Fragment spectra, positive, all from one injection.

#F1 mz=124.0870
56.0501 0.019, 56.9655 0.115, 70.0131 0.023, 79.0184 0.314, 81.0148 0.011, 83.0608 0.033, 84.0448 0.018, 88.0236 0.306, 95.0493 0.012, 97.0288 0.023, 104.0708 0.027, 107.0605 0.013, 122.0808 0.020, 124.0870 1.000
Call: Low-mass fragments fit 83.0608 C4H7N2+, 56.0501 C3H6N+. Formula: undetermined. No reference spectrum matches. tR 659 s.

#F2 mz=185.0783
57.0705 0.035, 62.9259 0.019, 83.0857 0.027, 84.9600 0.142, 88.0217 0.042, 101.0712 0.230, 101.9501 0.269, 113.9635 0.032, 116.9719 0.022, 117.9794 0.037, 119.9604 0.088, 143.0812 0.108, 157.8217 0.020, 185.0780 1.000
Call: Low-mass fragments fit 83.0857 C6H11+, 57.0705 C4H9+. Formula: undetermined. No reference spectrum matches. tR 657 s.

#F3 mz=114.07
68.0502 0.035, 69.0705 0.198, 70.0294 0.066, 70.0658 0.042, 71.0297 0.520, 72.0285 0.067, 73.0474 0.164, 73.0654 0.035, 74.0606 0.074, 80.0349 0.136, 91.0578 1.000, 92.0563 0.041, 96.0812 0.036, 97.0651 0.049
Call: Low-mass fragments fit 69.0705 C5H9+. Formula: undetermined. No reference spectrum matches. tR 653 s.

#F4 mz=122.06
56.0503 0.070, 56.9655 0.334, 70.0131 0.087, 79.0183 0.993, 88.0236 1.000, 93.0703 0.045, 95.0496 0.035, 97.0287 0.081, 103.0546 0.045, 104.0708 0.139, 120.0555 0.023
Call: Low-mass fragments fit 79.0183 C5H3O+. Formula: undetermined. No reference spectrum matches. tR 660 s.

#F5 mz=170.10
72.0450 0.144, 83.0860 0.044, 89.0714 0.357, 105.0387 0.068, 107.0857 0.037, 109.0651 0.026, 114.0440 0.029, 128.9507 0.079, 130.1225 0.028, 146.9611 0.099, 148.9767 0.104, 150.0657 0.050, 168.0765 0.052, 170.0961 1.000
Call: Low-mass fragments fit 107.0857 C8H11+, 89.0714 C3H9N2O+, 83.0860 C6H11+. Formula: undetermined. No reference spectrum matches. tR 654 s.

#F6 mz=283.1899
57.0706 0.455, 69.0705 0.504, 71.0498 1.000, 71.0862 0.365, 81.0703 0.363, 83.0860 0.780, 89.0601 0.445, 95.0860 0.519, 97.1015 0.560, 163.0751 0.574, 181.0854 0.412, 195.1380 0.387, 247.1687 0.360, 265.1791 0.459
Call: Low-mass fragments fit 97.1015 C7H13+, 95.0860 C7H11+, 89.0601 C4H9O2+, 83.0860 C6H11+, 81.0703 C6H9+, 71.0862 C5H11+, 71.0498 C4H7O+, 69.0705 C5H9+. Commonly read as 89.0601 (polyethylene glycol unit), though other structures fit. Formula: undetermined. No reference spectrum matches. tR 654 s.

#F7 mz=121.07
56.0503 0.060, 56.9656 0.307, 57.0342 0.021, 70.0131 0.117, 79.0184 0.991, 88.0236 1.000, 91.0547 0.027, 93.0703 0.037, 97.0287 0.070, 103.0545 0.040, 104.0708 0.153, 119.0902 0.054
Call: Formula: undetermined. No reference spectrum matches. tR 654 s.

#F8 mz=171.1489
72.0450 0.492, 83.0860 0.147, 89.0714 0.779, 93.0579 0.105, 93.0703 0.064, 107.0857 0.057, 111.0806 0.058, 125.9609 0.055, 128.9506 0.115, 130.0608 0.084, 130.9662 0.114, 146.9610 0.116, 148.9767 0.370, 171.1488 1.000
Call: Low-mass fragments fit 111.0806 C7H11O+, 89.0714 C3H9N2O+, 83.0860 C6H11+, 72.0450 C3H6NO+. Formula: undetermined. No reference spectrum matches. tR 665 s.

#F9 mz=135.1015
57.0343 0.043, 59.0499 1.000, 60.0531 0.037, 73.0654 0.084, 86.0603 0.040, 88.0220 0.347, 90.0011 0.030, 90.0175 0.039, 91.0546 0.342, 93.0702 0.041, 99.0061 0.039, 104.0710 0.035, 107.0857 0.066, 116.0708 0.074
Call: Low-mass fragments fit 73.0654 C4H9O+, 59.0499 C3H7O+. Formula: undetermined. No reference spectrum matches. tR 658 s.

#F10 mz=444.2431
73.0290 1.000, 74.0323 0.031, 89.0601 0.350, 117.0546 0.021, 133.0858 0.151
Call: Low-mass fragments fit 89.0601 C4H9O2+, 73.0290 C3H5O2+. Commonly read as 89.0601 (polyethylene glycol unit), though other structures fit. Formula: undetermined. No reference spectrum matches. tR 650 s.

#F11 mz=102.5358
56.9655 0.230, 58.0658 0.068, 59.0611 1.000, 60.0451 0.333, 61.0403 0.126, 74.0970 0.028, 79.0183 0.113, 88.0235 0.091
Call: Formula: undetermined. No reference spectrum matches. tR 664 s.

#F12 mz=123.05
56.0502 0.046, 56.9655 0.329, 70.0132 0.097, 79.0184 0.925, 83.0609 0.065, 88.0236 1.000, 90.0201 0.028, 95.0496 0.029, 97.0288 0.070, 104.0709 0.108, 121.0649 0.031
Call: Formula: undetermined. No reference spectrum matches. tR 653 s.

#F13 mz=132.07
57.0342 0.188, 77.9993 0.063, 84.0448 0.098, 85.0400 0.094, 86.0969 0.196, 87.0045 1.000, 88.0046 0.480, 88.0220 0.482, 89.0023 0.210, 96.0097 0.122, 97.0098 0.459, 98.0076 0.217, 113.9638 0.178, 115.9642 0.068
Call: Formula: undetermined. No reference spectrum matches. tR 663 s.

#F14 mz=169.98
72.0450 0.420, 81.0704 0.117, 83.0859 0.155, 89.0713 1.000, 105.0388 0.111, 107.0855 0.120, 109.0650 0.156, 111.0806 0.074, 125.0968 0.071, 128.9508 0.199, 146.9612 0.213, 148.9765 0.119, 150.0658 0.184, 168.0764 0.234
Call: Formula: undetermined. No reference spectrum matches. tR 664 s.

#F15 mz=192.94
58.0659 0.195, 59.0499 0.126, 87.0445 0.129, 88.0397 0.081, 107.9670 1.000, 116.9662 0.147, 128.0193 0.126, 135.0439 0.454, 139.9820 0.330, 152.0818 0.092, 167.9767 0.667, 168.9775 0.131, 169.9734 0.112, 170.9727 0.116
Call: Formula: undetermined. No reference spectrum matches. tR 650 s.

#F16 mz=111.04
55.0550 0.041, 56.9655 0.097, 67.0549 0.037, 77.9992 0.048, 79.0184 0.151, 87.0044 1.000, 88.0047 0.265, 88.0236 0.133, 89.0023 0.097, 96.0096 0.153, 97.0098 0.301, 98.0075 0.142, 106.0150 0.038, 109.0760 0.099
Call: Formula: undetermined. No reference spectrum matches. tR 656 s.

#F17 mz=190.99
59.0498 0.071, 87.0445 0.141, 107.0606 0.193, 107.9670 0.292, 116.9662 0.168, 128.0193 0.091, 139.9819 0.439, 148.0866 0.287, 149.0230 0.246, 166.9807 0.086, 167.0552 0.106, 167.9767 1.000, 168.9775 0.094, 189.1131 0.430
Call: Formula: undetermined. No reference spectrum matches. tR 651 s.

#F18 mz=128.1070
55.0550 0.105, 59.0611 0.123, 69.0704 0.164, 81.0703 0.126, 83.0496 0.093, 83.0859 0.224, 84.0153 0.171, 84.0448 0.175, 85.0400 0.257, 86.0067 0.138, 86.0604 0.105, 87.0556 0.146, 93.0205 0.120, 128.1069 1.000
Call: Low-mass fragments fit 86.0604 C4H8NO+, 84.0448 C4H6NO+, 83.0859 C6H11+, 83.0496 C5H7O+, 81.0703 C6H9+, 69.0704 C5H9+, 59.0611 C2H7N2+. Commonly read as 84.0448 (glutamate or glutamine fragment), though other structures fit. Formula: undetermined. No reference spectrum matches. tR 649 s.

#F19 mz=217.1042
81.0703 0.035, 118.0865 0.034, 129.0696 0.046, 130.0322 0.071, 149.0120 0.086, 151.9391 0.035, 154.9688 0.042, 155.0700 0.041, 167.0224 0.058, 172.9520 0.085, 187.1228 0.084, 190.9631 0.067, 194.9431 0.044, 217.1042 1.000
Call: Low-mass fragments fit 81.0703 C6H9+. Formula: undetermined. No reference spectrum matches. tR 653 s.

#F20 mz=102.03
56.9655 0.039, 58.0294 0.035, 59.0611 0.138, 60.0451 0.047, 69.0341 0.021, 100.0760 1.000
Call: Formula: undetermined. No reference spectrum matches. tR 649 s.

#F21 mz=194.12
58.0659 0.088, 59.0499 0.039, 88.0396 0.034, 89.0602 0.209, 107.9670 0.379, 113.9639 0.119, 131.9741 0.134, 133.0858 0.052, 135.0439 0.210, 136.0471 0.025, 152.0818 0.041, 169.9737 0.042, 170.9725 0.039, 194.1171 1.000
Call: Low-mass fragments fit 89.0602 C4H9O2+, 58.0659 C3H8N+. Commonly read as 89.0602 (polyethylene glycol unit), though other structures fit. Formula: undetermined. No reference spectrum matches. tR 660 s.

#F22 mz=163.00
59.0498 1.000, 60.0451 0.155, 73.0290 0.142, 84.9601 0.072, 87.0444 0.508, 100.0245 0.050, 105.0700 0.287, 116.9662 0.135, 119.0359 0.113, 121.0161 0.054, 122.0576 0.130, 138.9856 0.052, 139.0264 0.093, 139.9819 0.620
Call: Formula: undetermined. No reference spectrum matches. tR 662 s.

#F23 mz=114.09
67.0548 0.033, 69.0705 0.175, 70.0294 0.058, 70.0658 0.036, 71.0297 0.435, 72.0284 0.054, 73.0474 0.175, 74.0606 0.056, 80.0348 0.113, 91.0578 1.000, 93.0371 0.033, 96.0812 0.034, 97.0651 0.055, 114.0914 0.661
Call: Low-mass fragments fit 97.0651 C6H9O+, 74.0606 C3H8NO+, 70.0294 C3H4NO+, 69.0705 C5H9+. Formula: undetermined. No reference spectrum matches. tR 651 s.

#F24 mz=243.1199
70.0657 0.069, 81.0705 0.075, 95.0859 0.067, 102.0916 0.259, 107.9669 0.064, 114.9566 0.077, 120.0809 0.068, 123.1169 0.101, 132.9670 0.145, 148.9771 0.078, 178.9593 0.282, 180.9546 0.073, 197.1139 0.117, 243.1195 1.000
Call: Low-mass fragments fit 120.0809 C8H10N+, 81.0705 C6H9+. Commonly read as 120.0809 (phenylalanine immonium), though other structures fit. Formula: undetermined. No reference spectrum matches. tR 660 s.

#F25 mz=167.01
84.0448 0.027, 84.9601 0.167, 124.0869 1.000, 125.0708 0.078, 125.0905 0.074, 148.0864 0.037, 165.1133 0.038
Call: Formula: undetermined. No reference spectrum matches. tR 659 s.

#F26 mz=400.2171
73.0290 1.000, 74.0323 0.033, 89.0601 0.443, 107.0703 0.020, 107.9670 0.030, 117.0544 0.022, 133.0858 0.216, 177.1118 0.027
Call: Low-mass fragments fit 89.0601 C4H9O2+, 73.0290 C3H5O2+. Commonly read as 89.0601 (polyethylene glycol unit), though other structures fit. Formula: undetermined. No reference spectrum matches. tR 645 s.

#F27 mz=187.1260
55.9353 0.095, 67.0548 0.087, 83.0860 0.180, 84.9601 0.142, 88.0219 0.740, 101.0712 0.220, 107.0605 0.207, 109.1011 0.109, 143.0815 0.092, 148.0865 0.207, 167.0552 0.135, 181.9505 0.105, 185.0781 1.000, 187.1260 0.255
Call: Low-mass fragments fit 109.1011 C8H13+, 83.0860 C6H11+, 67.0548 C5H7+. Formula: undetermined. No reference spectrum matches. tR 648 s.

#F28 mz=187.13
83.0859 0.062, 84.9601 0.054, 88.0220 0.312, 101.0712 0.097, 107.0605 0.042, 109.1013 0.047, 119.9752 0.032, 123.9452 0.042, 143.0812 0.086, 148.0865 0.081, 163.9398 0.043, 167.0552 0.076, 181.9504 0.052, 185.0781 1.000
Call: Formula: undetermined. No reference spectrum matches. tR 659 s.

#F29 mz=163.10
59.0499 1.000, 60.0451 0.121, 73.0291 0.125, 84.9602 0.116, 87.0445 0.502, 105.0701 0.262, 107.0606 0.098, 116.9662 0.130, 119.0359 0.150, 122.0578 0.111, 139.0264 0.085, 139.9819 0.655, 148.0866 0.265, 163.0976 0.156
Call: Low-mass fragments fit 119.0359 C5H3N4+, 107.0606 C6H7N2+, 105.0701 C8H9+. Formula: undetermined. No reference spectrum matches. tR 658 s.

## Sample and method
Sample origin: Nostoc punctiforme
Acquired on: Q Exactive
Preparation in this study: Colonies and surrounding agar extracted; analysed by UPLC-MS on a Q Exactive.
Sample: strain: ATCC 29133 (PCC 73102); genotype: pks2 knockout; medium: BG11 agar (with nitrogen); extract: colony and surrounding agar
Project: Nostoc punctiforme ATCC 29133
Repository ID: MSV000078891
